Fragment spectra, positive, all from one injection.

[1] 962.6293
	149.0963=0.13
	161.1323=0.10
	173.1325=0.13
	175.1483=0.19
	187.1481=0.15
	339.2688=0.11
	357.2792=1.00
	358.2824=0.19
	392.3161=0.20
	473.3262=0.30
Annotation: Low-mass fragments fit 173.1325 C13H17+, 161.1323 C12H17+, 149.0963 C10H13O+. Eluted at 4.3 min.

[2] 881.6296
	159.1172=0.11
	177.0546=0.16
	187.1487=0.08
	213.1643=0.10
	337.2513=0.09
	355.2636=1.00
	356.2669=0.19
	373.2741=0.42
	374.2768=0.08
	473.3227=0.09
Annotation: Low-mass fragments fit 159.1172 C12H15+. Eluted at 4.3 min.

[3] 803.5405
	81.0701=0.05 = C6H9+
	95.0857=0.02
	135.1171=0.03
	161.1324=0.03
	357.2791=0.19 = C24H37O2+
	358.2831=0.05
	413.2667=1.00
	414.2697=0.22
	431.2430=0.02
	449.2580=0.02
Annotation: Ion formula probably C48H76NaO8+. A better scan would help confirm this. Eluted at 4.4 min.

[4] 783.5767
	81.0701=0.27 = C6H9+
	135.1169=0.13 = C10H15+
	161.1326=0.22 = C12H17+
	215.1795=0.09 = C16H23+
	221.1540=0.11 = C14H21O2+
	355.2633=0.33 = C24H35O2+
	356.2670=0.09
	357.2790=1.00 = C24H37O2+
	358.2823=0.22
	373.2739=0.18 = C24H37O3+
Annotation: Ion formula probably C48H79O8+. Eluted at 4.5 min.
Ranked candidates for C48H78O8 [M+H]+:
- CC(CCC(=O)O)C1CCC2C3C(O)CC4CC(OC(=O)CCC(C)C5CCC6C7C(O)CC8CC(O)CCC8(C)C7CC(O)C56C)CCC4(C)C3CCC12C (8%)
- CC(CCC(=O)OC1CCC2(C)C(C1)CC(O)C1C2CC(O)C2(C)C(C(C)CCC(=O)O)CCC12)C1CCC2C3CCC4CC(O)CCC4(C)C3CC(O)C12C (3%)
- not listed (89%)

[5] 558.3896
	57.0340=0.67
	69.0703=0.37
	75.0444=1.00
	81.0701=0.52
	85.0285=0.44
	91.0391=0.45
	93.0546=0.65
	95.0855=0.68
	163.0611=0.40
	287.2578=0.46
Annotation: Low-mass fragments fit 95.0855 C7H11+, 93.0546 C3H9O3+, 91.0391 C3H7O3+, 85.0285 C4H5O2+, 81.0701 C6H9+, 75.0444 C3H7O2+, 69.0703 C5H9+, 57.0340 C3H5O+. Candidate ion formulas, none certain: C32H52N3O5+, score 0.20; C28H58NNaO6P+, score 0.09. Eluted at 4.9 min.

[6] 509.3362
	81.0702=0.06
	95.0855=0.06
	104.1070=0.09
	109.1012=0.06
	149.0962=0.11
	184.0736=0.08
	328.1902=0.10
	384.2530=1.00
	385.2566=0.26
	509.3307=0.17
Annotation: Low-mass fragments fit 149.0962 C10H13O+, 109.1012 C8H13+, 104.1070 C5H14NO+, 95.0855 C7H11+, 81.0702 C6H9+. Candidate ion formulas, none certain: C31H45N2O4+, score 0.21. Eluted at 5.1 min.

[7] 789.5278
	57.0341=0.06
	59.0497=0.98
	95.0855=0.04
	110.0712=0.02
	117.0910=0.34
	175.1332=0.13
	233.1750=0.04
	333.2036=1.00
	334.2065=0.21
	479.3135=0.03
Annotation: Low-mass fragments fit 117.0910 C6H13O2+, 59.0497 C3H7O+, 57.0341 C3H5O+. Eluted at 5.1 min.

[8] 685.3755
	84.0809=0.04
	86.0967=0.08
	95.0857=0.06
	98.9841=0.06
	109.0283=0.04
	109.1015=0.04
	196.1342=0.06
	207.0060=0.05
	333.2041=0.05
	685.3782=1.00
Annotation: Low-mass fragments fit 109.1015 C8H13+, 95.0857 C7H11+, 86.0967 C5H12N+, 84.0809 C5H10N+. Eluted at 5.1 min.

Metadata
Organism: Mus musculus
Mass spectrometer: Q Exactive
Study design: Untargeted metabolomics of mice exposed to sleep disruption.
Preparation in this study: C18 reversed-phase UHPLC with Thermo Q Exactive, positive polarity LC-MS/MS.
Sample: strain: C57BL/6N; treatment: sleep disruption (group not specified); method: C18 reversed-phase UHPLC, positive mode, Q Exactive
Data set: ONR MouseStudy
